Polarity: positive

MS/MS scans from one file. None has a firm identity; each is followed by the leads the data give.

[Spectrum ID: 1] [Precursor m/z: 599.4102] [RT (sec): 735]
119.0854, 0.148 <C9H11+>;
121.1010, 0.107 <C9H13+>;
133.1011, 0.095 <C10H13+>;
137.0960, 0.093 <C9H13O+>;
145.1010, 0.101 <C11H13+>;
147.0803, 0.203 <C10H11O+>;
151.0753, 0.100 <C9H11O2+>;
157.1010, 0.141 <C12H13+>;
163.1117, 0.095 <C11H15O+>;
165.0910, 0.981 <C10H13O2+>;
171.1168, 0.111 <C13H15+>;
183.1171, 0.115 <C14H15+>;
185.1326, 0.100 <C14H17+>;
203.1432, 0.389 <C14H19O+>;
221.1538, 1.000 <C14H21O2+>;
247.1694, 0.231 <C16H23O2+>;
287.2011, 0.165;
427.2852, 0.109
ID: Best ion formula, uncertain: C40H55O4+. (p = 0.81)

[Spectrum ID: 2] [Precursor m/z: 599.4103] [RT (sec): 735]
93.0699, 0.093 <C7H9+>;
119.0856, 0.123 <C9H11+>;
121.1012, 0.128 <C9H13+>;
137.0962, 0.092 <C9H13O+>;
145.1013, 0.111 <C11H13+>;
147.0806, 0.188 <C10H11O+>;
151.0755, 0.095 <C9H11O2+>;
157.1013, 0.135 <C12H13+>;
163.1119, 0.118 <C11H15O+>;
165.0913, 0.953 <C10H13O2+>;
171.1171, 0.107 <C13H15+>;
183.1172, 0.123 <C14H15+>;
185.1328, 0.105 <C14H17+>;
203.1435, 0.403 <C14H19O+>;
221.1541, 1.000 <C14H21O2+>;
247.1698, 0.209;
287.2014, 0.165;
427.2853, 0.113
ID: Best ion formula, uncertain: C40H55O4+. (p = 0.81)

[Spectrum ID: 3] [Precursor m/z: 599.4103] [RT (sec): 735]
119.0854, 0.114 <C9H11+>;
121.1010, 0.129 <C9H13+>;
137.0960, 0.096 <C9H13O+>;
145.1011, 0.111 <C11H13+>;
147.0804, 0.183 <C10H11O+>;
151.0753, 0.096 <C9H11O2+>;
157.1011, 0.135 <C12H13+>;
159.1168, 0.088 <C12H15+>;
163.1117, 0.108 <C11H15O+>;
165.0910, 0.929 <C10H13O2+>;
171.1169, 0.123 <C13H15+>;
183.1169, 0.108 <C14H15+>;
185.1326, 0.101 <C14H17+>;
203.1432, 0.374 <C14H19O+>;
221.1538, 1.000 <C14H21O2+>;
247.1694, 0.200 <C16H23O2+>;
287.2010, 0.153;
427.2846, 0.109 <C27H39O4+>
ID: Best ion formula, uncertain: C40H55O4+. (p = 0.81)

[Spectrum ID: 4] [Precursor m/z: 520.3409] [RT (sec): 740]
60.0806, 0.041 <C3H10N+>;
86.0961, 0.182 <C5H12N+>;
104.1069, 0.623 <C5H14NO+>;
184.0735, 1.000 <C5H15NO4P+>
ID: A weak lead: LPC 18:2, C26H50NO7P, [M+H]+. (p = 0.57)

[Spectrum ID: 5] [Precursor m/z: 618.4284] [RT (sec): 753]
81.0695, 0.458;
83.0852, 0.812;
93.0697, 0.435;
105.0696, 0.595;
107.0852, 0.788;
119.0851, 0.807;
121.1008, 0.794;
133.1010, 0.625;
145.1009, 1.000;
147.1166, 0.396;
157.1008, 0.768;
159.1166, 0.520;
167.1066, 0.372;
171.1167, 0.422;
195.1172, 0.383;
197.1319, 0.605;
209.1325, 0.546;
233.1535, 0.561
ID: Candidate ion formulas, none certain: C36H61NO5P+, score 0.17. Low-mass fragments fit 171.1167 C13H15+, 167.1066 C10H15O2+, 159.1166 C12H15+, 157.1008 C12H13+, 147.1166 C11H15+, 145.1009 C11H13+, 133.1010 C10H13+, 121.1008 C9H13+, 119.0851 C9H11+, 107.0852 C8H11+, 105.0696 C8H9+, 93.0697 C7H9+, 83.0852 C6H11+, 81.0695 C6H9+.

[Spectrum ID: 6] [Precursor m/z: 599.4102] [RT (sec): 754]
93.0696, 0.133 <C7H9+>;
119.0851, 0.154 <C9H11+>;
121.1008, 0.169 <C9H13+>;
135.0800, 0.118 <C9H11O+>;
145.1007, 0.176 <C11H13+>;
147.0802, 0.170 <C10H11O+>;
151.0749, 0.130 <C9H11O2+>;
157.1007, 0.176 <C12H13+>;
159.1165, 0.115 <C12H15+>;
163.1117, 0.141 <C11H15O+>;
165.0908, 0.954 <C10H13O2+>;
171.1168, 0.153 <C13H15+>;
183.1163, 0.131 <C14H15+>;
185.1326, 0.150 <C14H17+>;
203.1430, 0.415 <C14H19O+>;
221.1536, 1.000 <C14H21O2+>;
247.1694, 0.200 <C16H23O2+>;
287.2013, 0.182
ID: Best ion formula, uncertain: C40H55O4+. (p = 0.81)

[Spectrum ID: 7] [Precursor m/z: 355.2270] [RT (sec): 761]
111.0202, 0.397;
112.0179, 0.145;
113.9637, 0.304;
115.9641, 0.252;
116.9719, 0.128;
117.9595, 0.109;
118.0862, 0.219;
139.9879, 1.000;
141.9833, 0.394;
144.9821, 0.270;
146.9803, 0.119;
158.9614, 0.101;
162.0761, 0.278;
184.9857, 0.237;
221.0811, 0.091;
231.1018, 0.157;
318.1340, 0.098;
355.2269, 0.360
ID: Ion formula C23H31O3+; adduct and structure open. A better scan would help confirm this. Some main peaks are unassigned, so the spectrum may be mixed.

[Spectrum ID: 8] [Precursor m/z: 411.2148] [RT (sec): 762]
162.0596, 0.019;
311.0836, 0.031;
311.1252, 1.000 <C17H20NaO4+>;
379.1879, 0.038;
411.2135, 0.198 <precursor>
ID: Best ion formula, uncertain: C23H32NaO5+. (p = 0.50)

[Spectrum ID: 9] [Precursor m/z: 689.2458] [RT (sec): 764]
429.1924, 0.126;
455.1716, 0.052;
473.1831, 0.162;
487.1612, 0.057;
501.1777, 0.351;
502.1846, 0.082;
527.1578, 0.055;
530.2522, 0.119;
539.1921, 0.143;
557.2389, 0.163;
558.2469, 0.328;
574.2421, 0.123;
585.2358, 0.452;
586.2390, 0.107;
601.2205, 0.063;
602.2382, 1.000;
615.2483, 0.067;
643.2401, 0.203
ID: Candidate ion formulas, none certain: C35H37N4O11+, score 0.62. If right, neutral C35H36N4O11, [M+H]+. If C35H37N4O11+: main product ions: 643.2401 C34H35N4O9+, 602.2382 C34H36NO9+, 574.2421 C33H36NO8+, 558.2469 C33H36NO7+, 557.2389 C31H33N4O6+, 539.1921 C30H27N4O6+, 530.2522 C32H36NO6+, 527.1578 C33H23N2O5+, 502.1846 C29H28NO7+, 487.1612 C26H23N4O6+.

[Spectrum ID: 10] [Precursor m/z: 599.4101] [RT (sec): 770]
93.0695, 0.124 <C7H9+>;
95.0851, 0.112 <C7H11+>;
119.0851, 0.146 <C9H11+>;
121.1008, 0.157 <C9H13+>;
145.1010, 0.129 <C11H13+>;
147.0800, 0.191 <C10H11O+>;
151.0748, 0.111 <C9H11O2+>;
157.1008, 0.151 <C12H13+>;
159.1165, 0.125 <C12H15+>;
163.1115, 0.118 <C11H15O+>;
165.0907, 1.000 <C10H13O2+>;
171.1167, 0.145 <C13H15+>;
183.1165, 0.117 <C14H15+>;
185.1319, 0.109 <C14H17+>;
203.1429, 0.360 <C14H19O+>;
221.1535, 0.930 <C14H21O2+>;
247.1692, 0.159 <C16H23O2+>;
287.2005, 0.134 <C19H27O2+>
ID: Best ion formula, uncertain: C40H55O4+. (p = 0.81)

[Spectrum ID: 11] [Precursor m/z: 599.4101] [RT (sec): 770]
119.0850, 0.151 <C9H11+>;
121.1007, 0.157 <C9H13+>;
137.0957, 0.120 <C9H13O+>;
145.1009, 0.115 <C11H13+>;
147.0800, 0.195 <C10H11O+>;
151.0748, 0.104 <C9H11O2+>;
157.1009, 0.130 <C12H13+>;
161.1322, 0.093 <C12H17+>;
163.1115, 0.116 <C11H15O+>;
165.0907, 1.000 <C10H13O2+>;
171.1164, 0.136 <C13H15+>;
183.1168, 0.113 <C14H15+>;
185.1322, 0.100 <C14H17+>;
203.1429, 0.417 <C14H19O+>;
221.1535, 0.933 <C14H21O2+>;
247.1692, 0.208 <C16H23O2+>;
287.2008, 0.160 <C19H27O2+>;
427.2849, 0.091
ID: Best ion formula, uncertain: C40H55O4+. (p = 0.81)

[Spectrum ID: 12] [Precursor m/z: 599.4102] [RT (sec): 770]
95.0854, 0.103 <C7H11+>;
105.0697, 0.096 <C8H9+>;
119.0852, 0.126 <C9H11+>;
121.1011, 0.140 <C9H13+>;
145.1010, 0.143 <C11H13+>;
147.0803, 0.211 <C10H11O+>;
151.0752, 0.111 <C9H11O2+>;
157.1011, 0.143 <C12H13+>;
159.1165, 0.096 <C12H15+>;
163.1115, 0.130 <C11H15O+>;
165.0909, 0.954 <C10H13O2+>;
171.1166, 0.093 <C13H15+>;
183.1170, 0.111 <C14H15+>;
185.1325, 0.100 <C14H17+>;
203.1432, 0.392 <C14H19O+>;
221.1537, 1.000 <C14H21O2+>;
247.1691, 0.240 <C16H23O2+>;
287.2006, 0.143 <C19H27O2+>
ID: Best ion formula, uncertain: C40H55O4+. Class: Prenol lipids. (p = 0.76)

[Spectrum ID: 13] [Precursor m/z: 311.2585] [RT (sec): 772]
55.0539, 1.000 <C4H7+>;
57.0332, 0.376 <C3H5O+>;
57.0695, 0.440 <C4H9+>;
67.0538, 0.102 <C5H7+>;
69.0694, 0.986 <C5H9+>;
71.0851, 0.187 <C5H11+>;
79.0538, 0.060 <C6H7+>;
81.0695, 0.143 <C6H9+>;
83.0850, 0.774 <C6H11+>;
85.1007, 0.063 <C6H13+>;
93.0695, 0.107 <C7H9+>;
95.0850, 0.073 <C7H11+>;
97.0643, 0.072 <C6H9O+>;
97.1007, 0.468 <C7H13+>;
107.0850, 0.080 <C8H11+>;
111.1164, 0.074 <C8H15+>;
121.1008, 0.068 <C9H13+>;
135.1170, 0.046 <C10H15+>
ID: A weak lead: MG 16:1, C19H36O4, [M+H-H2O]+. (p = 0.51)

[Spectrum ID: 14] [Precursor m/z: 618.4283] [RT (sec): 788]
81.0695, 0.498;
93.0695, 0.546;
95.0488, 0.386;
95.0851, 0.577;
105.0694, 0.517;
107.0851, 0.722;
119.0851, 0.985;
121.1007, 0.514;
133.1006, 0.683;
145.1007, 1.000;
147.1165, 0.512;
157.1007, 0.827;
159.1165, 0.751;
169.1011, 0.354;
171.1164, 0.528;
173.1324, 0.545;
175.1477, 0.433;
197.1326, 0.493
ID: Candidate ion formulas, none certain: C36H61NO5P+, score 0.11. Low-mass fragments fit 173.1324 C13H17+, 171.1164 C13H15+, 169.1011 C13H13+, 159.1165 C12H15+, 157.1007 C12H13+, 147.1165 C11H15+, 145.1007 C11H13+, 133.1006 C10H13+, 121.1007 C9H13+, 119.0851 C9H11+, 107.0851 C8H11+, 105.0694 C8H9+, 95.0851 C7H11+, 95.0488 C6H7O+, 93.0695 C7H9+, 81.0695 C6H9+.

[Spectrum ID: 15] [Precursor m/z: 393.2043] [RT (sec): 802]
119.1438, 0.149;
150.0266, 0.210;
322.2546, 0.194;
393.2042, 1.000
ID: Ion formula C23H30NaO4+; adduct and structure open. Another ion of the same compound would help confirm this.

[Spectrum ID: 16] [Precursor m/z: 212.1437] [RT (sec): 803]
91.0542, 0.010;
92.0494, 0.226 <C6H6N+>;
93.0572, 0.121 <C6H7N+•>;
107.0854, 0.021;
117.0699, 0.011;
119.0730, 0.013;
120.0807, 0.949 <C8H10N+ (C7H8 lost)>;
134.0964, 0.069 <C9H12N+ (C6H6 lost)>;
135.1041, 0.238 <C9H13N+•>;
153.0698, 0.011;
169.0885, 0.168 <C12H11N+•>;
170.0964, 0.534 <C12H12N+ (C3H6 lost)>;
197.1177, 0.016;
212.1434, 1.000 <precursor>
ID: [M+H]+ of C15H17N; best candidate, uncertain: N-phenyl-4-propan-2-ylaniline, CC(C)c1ccc(Nc2ccccc2)cc1. Class: Benzene and substituted derivatives. (p = 0.69).
Possible structures for C15H17N [M+H]+ (probability): N-phenyl-4-propan-2-ylaniline, CC(C)c1ccc(Nc2ccccc2)cc1 0.69; something else 0.31

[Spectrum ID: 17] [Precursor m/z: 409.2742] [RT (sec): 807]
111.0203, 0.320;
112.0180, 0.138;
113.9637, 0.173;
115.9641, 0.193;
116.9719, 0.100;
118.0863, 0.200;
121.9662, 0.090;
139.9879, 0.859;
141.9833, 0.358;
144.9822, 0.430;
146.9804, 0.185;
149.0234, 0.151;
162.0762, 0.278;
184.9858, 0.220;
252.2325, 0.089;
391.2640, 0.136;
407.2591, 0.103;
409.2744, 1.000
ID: Ion formula C27H37O3+; adduct and structure open. A better scan would help confirm this. Some main peaks are unassigned, so the spectrum may be mixed.

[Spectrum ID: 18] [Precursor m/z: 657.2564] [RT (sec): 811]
441.1925, 0.067;
467.1711, 0.037;
468.1785, 0.033;
469.1863, 0.046 <C27H25N4O4+>;
495.1725, 0.025;
496.1699, 0.174 <C25H26N3O8+>;
497.1801, 0.030;
509.1836, 0.031;
523.1987, 0.014;
528.2376, 0.016;
541.2468, 0.020;
556.2310, 0.017;
569.2372, 0.260 <C32H33N4O6+ (C3H4O3 lost)>;
597.2339, 1.000 <C33H33N4O7+ (C2H4O2 lost)>;
598.2359, 0.029;
601.2656, 0.022;
629.2585, 0.024;
657.2600, 0.062 <precursor>
ID: Ion C35H37N4O9+, likely [M+H]+ of C35H36N4O9; structure open. Class: Tetrapyrroles and derivatives. (p = 0.72)

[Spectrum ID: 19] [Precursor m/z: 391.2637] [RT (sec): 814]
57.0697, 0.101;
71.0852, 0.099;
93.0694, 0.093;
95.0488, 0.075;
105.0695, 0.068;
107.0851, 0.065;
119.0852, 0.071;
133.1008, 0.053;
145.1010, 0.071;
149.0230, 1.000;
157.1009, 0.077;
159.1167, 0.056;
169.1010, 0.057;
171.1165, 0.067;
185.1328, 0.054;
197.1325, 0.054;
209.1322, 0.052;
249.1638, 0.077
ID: Ion formula C27H35O2+; adduct and structure open. Another ion of the same compound would help confirm this. Some main peaks are unassigned, so the spectrum may be mixed.

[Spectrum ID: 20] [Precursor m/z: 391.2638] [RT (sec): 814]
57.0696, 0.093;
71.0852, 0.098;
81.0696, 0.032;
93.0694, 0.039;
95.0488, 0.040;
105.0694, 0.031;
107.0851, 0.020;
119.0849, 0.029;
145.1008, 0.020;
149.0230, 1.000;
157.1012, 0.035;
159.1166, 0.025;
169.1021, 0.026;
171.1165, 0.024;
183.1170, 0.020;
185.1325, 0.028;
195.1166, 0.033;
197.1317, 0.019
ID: Ion formula C27H35O2+; adduct and structure open. Another ion of the same compound would help confirm this. Some main peaks are unassigned, so the spectrum may be mixed.

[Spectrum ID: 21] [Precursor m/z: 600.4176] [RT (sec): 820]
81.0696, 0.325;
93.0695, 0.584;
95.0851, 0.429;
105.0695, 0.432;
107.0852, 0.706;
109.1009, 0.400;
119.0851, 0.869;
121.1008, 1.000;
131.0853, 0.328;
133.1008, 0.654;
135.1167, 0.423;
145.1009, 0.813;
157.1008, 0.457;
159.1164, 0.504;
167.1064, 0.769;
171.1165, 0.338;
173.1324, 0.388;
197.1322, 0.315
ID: Candidate ion formulas, none certain: C36H59NO4P+, score 0.15. Low-mass fragments fit 173.1324 C13H17+, 171.1165 C13H15+, 167.1064 C10H15O2+, 159.1164 C12H15+, 157.1008 C12H13+, 145.1009 C11H13+, 135.1167 C10H15+, 133.1008 C10H13+, 131.0853 C10H11+, 121.1008 C9H13+, 119.0851 C9H11+, 109.1009 C8H13+, 107.0852 C8H11+, 105.0695 C8H9+, 95.0851 C7H11+, 93.0695 C7H9+, 81.0696 C6H9+.

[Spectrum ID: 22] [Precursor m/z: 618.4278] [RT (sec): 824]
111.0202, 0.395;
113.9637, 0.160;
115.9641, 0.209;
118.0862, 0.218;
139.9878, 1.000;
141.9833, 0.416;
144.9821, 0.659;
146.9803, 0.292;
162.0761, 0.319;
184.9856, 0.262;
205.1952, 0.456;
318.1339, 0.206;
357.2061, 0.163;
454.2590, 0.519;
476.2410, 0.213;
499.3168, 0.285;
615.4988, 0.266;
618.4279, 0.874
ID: Low-mass fragments fit 162.0761 C6H12NO4+, 118.0862 C5H12NO2+.

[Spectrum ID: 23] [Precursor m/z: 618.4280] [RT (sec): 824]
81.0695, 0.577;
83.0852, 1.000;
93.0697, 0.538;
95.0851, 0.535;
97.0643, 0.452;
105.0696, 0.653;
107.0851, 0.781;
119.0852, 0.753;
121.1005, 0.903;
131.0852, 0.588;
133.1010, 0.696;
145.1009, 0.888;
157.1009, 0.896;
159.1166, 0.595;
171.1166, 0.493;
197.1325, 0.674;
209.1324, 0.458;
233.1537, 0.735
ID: Candidate ion formulas, none certain: C36H61NO5P+, score 0.10. Low-mass fragments fit 171.1166 C13H15+, 159.1166 C12H15+, 157.1009 C12H13+, 145.1009 C11H13+, 133.1010 C10H13+, 131.0852 C10H11+, 121.1005 C9H13+, 119.0852 C9H11+, 107.0851 C8H11+, 105.0696 C8H9+, 97.0643 C6H9O+, 95.0851 C7H11+, 93.0697 C7H9+, 83.0852 C6H11+, 81.0695 C6H9+.

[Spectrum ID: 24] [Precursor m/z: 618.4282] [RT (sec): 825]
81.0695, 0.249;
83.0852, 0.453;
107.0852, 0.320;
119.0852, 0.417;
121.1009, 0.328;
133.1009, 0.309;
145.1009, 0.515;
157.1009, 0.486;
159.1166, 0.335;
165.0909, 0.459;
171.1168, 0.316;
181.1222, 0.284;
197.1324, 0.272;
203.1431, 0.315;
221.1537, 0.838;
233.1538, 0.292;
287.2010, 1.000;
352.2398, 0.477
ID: Candidate ion formulas, none certain: C36H61NO5P+, score 0.10. Low-mass fragments fit 171.1168 C13H15+, 165.0909 C10H13O2+, 159.1166 C12H15+, 157.1009 C12H13+, 145.1009 C11H13+, 133.1009 C10H13+, 121.1009 C9H13+, 119.0852 C9H11+, 107.0852 C8H11+, 83.0852 C6H11+, 81.0695 C6H9+.

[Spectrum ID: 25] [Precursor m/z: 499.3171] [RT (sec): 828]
81.0334, 0.027;
89.0587, 0.018;
98.0597, 0.682 <C5H8NO+>;
110.0597, 0.172 <C6H8NO+>;
152.0705, 1.000 <C8H10NO2+>;
181.0860, 0.216 <C10H13O3+>;
189.1273, 0.037;
195.0655, 0.032;
195.1003, 0.024;
207.1020, 0.031;
221.0814, 0.379;
223.0970, 0.075;
235.0972, 0.052;
301.1453, 0.020;
303.1967, 0.046;
315.1984, 0.024;
339.1963, 0.028;
357.2074, 0.300
ID: Best ion formula, uncertain: C29H43N2O5+. A better scan would help confirm this. (p = 0.69)
